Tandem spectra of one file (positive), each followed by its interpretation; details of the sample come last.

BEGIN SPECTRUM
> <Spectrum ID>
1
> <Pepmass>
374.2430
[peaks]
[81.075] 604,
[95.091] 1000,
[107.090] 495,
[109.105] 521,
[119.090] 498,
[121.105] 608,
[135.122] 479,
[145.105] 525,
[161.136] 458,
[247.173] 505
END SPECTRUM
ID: Formula: undetermined. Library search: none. Retention 4.5 min.

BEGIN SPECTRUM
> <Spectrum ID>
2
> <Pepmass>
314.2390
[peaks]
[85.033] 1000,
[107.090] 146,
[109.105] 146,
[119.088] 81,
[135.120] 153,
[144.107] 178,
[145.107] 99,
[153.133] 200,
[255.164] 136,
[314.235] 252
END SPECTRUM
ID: Losses from the precursor: C3H9N to 255.164. Formula: undetermined. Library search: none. Retention 4.6 min.

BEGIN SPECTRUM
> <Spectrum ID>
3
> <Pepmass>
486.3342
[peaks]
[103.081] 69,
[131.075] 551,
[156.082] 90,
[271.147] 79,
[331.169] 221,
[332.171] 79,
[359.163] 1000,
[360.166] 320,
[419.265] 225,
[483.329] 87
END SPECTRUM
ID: Fragments with one fitting formula: 156.082 C11H10N+. Formula: undetermined. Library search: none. Retention 4.6 min.

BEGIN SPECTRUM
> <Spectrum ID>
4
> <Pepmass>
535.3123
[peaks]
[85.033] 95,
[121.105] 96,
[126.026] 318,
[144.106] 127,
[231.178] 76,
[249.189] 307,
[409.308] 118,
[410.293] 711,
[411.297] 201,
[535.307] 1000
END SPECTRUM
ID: C25H47N2O8S+; most likely C25H46N2O8S as [M+H]+. No structure assigned. A better scan would help confirm this. (p = 0.75). Retention 4.6 min.
Peaks:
231.178: C13H27OS+
409.308: C23H41N2O4+
535.307: C25H47N2O8S+ (precursor)
Structure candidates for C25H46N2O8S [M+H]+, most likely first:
C[N+](C)(C)CC(CC(=O)[O-])OC(=O)CCCCCCCC=CCCCCCC(=O)NCCS(=O)(=O)O (in silico): 0.16
other: 0.84

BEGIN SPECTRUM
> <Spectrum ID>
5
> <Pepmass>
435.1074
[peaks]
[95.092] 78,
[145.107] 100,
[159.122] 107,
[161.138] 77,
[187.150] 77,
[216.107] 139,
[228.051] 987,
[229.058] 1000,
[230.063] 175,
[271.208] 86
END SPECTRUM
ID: Tentative formulas, best first: C20H23N2O5S2+ 0.16. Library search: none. Retention 4.7 min.

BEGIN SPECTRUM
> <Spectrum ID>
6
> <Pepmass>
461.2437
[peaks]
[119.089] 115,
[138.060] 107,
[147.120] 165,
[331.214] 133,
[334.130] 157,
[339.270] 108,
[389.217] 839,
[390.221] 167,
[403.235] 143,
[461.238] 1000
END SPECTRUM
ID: Formula: undetermined. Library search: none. Retention 4.7 min.

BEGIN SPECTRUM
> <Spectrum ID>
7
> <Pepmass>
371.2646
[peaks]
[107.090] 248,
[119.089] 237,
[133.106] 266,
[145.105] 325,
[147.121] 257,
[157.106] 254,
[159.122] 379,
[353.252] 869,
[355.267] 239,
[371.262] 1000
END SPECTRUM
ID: Tentative formulas, best first: C21H39O3S+ 0.18. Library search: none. Retention 4.7 min.

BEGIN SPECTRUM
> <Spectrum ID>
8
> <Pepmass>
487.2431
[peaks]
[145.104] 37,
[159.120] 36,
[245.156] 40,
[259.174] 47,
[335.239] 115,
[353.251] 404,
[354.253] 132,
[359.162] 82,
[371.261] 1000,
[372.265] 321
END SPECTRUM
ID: Tentative composition C24H39O8S+. A better scan would help confirm this. (p = 0.69). Retention 4.7 min.
Peaks:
245.156: C16H21O2+
259.174: C14H27O2S+
335.239: C21H35OS+
353.251: C21H37O2S+
371.261: C21H39O3S+
Structure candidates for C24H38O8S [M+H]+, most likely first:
CC(CCC(=O)O)C1CCC2C3C(OS(=O)(=O)O)CC4CC(=O)CCC4(C)C3CC(O)C12C: 0.22
other: 0.78

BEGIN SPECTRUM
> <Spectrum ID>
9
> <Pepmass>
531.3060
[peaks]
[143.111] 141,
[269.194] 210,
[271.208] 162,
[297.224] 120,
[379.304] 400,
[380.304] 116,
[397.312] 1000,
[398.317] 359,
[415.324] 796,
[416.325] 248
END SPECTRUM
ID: Tentative composition C27H47O8S+. A better scan would help confirm this. (p = 0.62). Retention 4.8 min.
Peaks:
271.208: C19H27O+
297.224: C18H33OS+
379.304: C24H43OS+
397.312: C24H45O2S+
415.324: C24H47O3S+

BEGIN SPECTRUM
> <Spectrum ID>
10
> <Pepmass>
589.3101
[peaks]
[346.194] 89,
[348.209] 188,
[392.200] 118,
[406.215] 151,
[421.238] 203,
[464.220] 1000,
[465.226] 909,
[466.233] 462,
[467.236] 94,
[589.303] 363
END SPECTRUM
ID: C33H41N4O6+; most likely C33H40N4O6 as [M+H]+. No structure assigned. (p = 0.87). Retention 4.9 min.
Peaks:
346.194: C22H24N3O+
348.209: C22H26N3O+
406.215: C24H28N3O3+
464.220: C26H30N3O5+
465.226: C28H33O6+
466.233: C26H32N3O5+
589.303: C33H41N4O6+ (precursor)
Structure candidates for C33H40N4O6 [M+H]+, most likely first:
CC=C1C(=CC2=NC(=Cc3[nH]c(CC4NC(=O)C(CC)=C4C)c(C)c3CCC(=O)O)C(CCC(=O)O)=C2C)NC(=O)C1C (in silico): 0.13
other: 0.87

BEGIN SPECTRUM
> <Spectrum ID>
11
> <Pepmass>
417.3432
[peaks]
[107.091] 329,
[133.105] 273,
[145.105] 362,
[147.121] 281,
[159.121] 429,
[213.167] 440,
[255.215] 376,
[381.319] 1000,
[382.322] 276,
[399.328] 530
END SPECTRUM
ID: Tentative formulas, best first: C24H49O3S+ 0.09. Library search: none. Retention 4.9 min.

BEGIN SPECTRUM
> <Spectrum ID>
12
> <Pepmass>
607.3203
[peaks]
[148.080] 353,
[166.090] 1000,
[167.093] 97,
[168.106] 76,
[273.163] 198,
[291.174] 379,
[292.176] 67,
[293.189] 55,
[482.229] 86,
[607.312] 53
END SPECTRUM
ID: C33H43N4O7+; most likely C33H42N4O7 as [M+H]+. No structure assigned. Retention 5.0 min.

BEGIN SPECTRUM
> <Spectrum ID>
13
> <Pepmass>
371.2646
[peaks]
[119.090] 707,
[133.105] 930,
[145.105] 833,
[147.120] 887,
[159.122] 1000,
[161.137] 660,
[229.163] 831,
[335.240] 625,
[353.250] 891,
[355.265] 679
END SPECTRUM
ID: Tentative formulas, best first: C21H39O3S+ 0.18. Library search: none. Retention 5.1 min.

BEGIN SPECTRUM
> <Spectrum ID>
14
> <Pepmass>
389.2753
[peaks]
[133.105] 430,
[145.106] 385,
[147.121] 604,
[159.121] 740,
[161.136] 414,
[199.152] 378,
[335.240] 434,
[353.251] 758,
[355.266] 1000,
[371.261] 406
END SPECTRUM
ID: Tentative formulas, best first: C21H41O4S+ 0.19. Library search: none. Retention 5.1 min.

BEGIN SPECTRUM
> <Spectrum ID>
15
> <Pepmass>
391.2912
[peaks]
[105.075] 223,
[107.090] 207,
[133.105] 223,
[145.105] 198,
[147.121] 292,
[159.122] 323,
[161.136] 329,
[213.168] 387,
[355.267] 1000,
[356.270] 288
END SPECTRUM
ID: Tentative formulas, best first: C21H43O4S+ 0.19. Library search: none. Retention 5.4 min.

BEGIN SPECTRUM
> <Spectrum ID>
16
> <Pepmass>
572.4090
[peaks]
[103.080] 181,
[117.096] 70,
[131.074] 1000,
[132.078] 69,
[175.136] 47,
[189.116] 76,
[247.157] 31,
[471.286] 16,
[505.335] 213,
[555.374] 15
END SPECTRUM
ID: Tentative composition C27H58NO11+. A better scan would help confirm this. (p = 0.66). Retention 5.5 min.

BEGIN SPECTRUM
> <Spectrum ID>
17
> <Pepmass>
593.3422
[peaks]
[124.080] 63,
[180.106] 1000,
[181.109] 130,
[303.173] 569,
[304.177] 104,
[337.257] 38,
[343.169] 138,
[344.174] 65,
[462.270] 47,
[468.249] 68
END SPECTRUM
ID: Ion formula C33H45N4O6+; adduct and structure open. Retention 5.6 min.

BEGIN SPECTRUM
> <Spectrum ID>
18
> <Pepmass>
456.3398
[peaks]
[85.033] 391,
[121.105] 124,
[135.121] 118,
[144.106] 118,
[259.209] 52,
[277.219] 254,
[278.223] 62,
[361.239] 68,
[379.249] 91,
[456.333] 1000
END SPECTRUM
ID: Tentative composition C25H46NO6+. Retention 5.6 min.

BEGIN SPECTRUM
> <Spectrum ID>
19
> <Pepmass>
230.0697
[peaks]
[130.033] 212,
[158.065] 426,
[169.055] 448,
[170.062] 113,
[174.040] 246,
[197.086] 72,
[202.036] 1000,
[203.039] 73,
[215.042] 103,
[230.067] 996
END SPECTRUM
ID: Tentative formulas, best first: C10H16NOS2+ 0.20. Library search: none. Retention 5.6 min.

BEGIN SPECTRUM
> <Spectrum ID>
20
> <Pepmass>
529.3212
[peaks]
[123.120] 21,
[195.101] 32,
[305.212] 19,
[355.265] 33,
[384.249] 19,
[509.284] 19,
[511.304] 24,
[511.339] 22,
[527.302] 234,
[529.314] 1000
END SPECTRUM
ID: Tentative composition C29H46NaO7+. A better scan would help confirm this. Retention 5.7 min.

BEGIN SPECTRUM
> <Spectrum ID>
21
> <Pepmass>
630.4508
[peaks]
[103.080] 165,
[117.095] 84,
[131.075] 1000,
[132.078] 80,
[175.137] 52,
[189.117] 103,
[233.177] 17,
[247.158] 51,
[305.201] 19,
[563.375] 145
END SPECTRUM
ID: Tentative composition C30H64NO12+. (p = 0.57). Retention 5.8 min.

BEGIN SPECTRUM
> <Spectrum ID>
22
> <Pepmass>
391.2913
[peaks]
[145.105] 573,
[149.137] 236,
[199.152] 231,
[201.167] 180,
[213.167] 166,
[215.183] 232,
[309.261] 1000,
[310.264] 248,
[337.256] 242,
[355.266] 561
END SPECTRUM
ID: Tentative formulas, best first: C21H43O4S+ 0.09. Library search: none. Retention 5.8 min.

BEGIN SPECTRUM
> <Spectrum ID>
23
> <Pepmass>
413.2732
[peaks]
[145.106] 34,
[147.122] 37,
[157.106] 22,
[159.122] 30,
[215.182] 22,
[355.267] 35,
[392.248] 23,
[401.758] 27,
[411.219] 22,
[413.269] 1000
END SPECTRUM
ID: Tentative composition C26H37O4+. May be an in-source fragment. Retention 5.9 min.

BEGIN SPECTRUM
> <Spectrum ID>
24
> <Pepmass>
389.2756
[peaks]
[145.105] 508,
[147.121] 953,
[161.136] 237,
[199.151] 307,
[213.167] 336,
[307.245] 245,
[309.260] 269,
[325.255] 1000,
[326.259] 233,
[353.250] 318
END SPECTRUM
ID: Tentative formulas, best first: C21H41O4S+ 0.09. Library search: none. Retention 5.9 min.

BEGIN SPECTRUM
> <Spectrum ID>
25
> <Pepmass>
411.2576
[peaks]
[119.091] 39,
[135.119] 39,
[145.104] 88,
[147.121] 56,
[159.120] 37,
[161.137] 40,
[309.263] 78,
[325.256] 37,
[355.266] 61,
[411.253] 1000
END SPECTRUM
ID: Losses from the precursor: C3H2O3 to 325.256. Tentative formulas, best first: C23H39O4S+ 0.19. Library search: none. Retention 5.9 min.

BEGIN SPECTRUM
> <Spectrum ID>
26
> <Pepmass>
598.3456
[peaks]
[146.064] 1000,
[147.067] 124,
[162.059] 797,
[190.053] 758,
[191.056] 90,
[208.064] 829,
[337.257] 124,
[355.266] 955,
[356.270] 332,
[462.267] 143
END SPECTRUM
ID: Tentative formulas, best first: C31H52NO8S+ 0.12. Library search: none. Retention 6.0 min.

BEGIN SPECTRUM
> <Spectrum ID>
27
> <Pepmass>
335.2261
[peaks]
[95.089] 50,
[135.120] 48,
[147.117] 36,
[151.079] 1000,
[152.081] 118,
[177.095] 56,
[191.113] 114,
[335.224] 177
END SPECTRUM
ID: Tentative formulas, best first: C17H35O4S+ 0.32. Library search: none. Retention 6.0 min.

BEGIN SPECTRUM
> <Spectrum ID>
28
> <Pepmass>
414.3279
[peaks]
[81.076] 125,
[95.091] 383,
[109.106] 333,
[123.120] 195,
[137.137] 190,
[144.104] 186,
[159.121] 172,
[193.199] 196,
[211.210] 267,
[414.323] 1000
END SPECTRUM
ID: Fragments with one fitting formula: 144.104 C7H14NO2+. Formula: undetermined. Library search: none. Retention 6.1 min.

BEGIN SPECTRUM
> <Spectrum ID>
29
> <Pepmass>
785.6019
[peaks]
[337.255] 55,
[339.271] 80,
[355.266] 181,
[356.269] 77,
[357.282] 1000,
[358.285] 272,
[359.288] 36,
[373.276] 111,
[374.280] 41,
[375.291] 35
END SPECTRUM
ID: Ion formula C48H81O8+; adduct and structure open. A better scan would help confirm this. (p = 0.94). Retention 6.2 min.
Peaks:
337.255: C24H33O+
339.271: C24H35O+
355.266: C24H35O2+
357.282: C24H37O2+
373.276: C24H37O3+
Structure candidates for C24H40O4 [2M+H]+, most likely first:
Deoxycholic acid, CC(CCC(=O)O)C1CCC2C3CCC4CC(O)CCC4(C)C3CC(O)C12C: 0.30
ChenoDeoxyCholic acid, CC(CCC(=O)O)C1CCC2C3C(O)CC4CC(O)CCC4(C)C3CCC12C: 0.11
Hyodeoxycholic acid, CC(CCC(=O)O)C1CCC2C3CC(O)C4CC(O)CCC4(C)C3CCC12C: 0.04
CC(CCC(=O)O)C1CCC2C3CCC4CC(O)CCC4(C)C3C(O)CC12C: 0.03
1beta,3alpha-Dihydroxy-5beta-cholan-24-oic Acid, CC(CCC(=O)O)C1CCC2C3CCC4CC(O)CC(O)C4(C)C3CCC12C: 0.03
other: 0.49

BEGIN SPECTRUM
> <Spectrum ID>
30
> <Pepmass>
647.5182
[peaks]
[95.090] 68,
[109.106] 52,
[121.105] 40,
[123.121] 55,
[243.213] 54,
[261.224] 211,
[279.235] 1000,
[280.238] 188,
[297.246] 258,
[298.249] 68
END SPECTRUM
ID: Tentative composition C36H71O9+. (p = 0.57). Retention 6.2 min.
Peaks:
243.213: C18H27+
261.224: C18H29O+
279.235: C18H31O2+
297.246: C18H33O3+

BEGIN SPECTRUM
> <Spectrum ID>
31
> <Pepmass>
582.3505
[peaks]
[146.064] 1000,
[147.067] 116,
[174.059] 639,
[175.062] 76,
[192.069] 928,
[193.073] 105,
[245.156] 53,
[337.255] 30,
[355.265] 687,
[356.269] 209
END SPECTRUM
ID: Tentative composition C34H48NO7+. A better scan would help confirm this. Much of the strong signal is not assigned to this ion. Retention 6.3 min.

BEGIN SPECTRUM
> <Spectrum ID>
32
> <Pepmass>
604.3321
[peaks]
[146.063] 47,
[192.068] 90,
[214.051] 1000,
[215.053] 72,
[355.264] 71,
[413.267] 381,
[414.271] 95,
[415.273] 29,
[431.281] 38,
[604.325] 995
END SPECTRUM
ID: Tentative composition C34H47NNaO7+. (p = 0.64). Retention 6.3 min.
Peaks:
192.068: C10H10NO3+
214.051: C12H8NO3+
604.325: C34H47NNaO7+ (precursor)
Structure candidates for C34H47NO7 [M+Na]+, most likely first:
CC(CCC(=O)O)C1CCC2C3C(O)CC4CC(OC(=O)CC5C(=O)Nc6ccccc65)CCC4(C)C3CC(O)C12C (in silico): 0.23
other: 0.77

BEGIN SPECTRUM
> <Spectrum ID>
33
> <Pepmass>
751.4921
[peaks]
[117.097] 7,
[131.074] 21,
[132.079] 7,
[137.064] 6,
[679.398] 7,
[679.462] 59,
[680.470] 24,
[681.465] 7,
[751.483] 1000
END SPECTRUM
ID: Tentative composition C36H72NaO14+. This ion alone may not settle the call. (p = 0.59). Retention 6.3 min.
Peaks:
679.398: C31H60NaO14+
751.483: C36H72NaO14+ (precursor)

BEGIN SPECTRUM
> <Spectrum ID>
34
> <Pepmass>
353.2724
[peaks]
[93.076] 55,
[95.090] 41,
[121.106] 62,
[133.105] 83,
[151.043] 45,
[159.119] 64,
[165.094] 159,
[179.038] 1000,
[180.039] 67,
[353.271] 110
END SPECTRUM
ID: Tentative composition C21H37O4+. A better scan would help confirm this. Much of the strong signal is not assigned to this ion. Retention 6.4 min.

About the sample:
Sample origin: Mus musculus
Acquired on: impact
Sample metadata: infection phase: post; extract: 50% methanol; health: healthy; time: day 3 post-infection; material: feces; treatment: uninfected control; method: LC-MS C18 positive ESI, maXis Impact; latitude and longitude as deposited: 32.84 N, 117.26 W
MassIVE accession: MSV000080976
